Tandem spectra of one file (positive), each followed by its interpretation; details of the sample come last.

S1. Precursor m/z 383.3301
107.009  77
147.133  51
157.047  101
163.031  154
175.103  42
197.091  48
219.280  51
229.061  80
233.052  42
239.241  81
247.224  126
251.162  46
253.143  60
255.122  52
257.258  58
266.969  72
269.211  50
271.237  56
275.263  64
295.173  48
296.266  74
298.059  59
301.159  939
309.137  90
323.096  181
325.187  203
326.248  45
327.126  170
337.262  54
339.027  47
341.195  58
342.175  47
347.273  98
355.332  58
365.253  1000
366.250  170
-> Tentative composition C27H43O+. A better scan would help confirm this. Some main peaks are unassigned, so the spectrum may be mixed. Observed at 28.1 min.

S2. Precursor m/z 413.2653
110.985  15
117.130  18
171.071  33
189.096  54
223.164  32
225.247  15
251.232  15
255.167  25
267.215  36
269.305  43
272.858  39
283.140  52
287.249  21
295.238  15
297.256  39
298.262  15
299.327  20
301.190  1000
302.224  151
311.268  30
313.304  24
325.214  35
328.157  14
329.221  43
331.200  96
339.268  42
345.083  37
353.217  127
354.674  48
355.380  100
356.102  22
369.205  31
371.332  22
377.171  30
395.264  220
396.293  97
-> Ion formula C24H38NaO4+; adduct and structure open. A better scan would help confirm this. Observed at 28.7 min.

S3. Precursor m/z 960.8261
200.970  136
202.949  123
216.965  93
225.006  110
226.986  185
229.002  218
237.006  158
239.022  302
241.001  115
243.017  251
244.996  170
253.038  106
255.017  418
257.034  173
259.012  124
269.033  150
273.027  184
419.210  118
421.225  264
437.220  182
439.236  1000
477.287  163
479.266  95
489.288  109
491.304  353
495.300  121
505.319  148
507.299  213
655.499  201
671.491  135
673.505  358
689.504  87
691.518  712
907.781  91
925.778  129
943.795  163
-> Unknown. Observed at 28.7 min.

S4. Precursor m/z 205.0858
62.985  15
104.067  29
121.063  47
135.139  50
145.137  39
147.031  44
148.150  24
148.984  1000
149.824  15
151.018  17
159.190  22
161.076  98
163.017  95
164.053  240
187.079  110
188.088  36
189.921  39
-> Tentative composition C12H13O3+. A better scan would help confirm this. Some main peaks are unassigned, so the spectrum may be mixed. Observed at 34.0 min.

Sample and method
Acquired on: LTQ Velos ETD
Run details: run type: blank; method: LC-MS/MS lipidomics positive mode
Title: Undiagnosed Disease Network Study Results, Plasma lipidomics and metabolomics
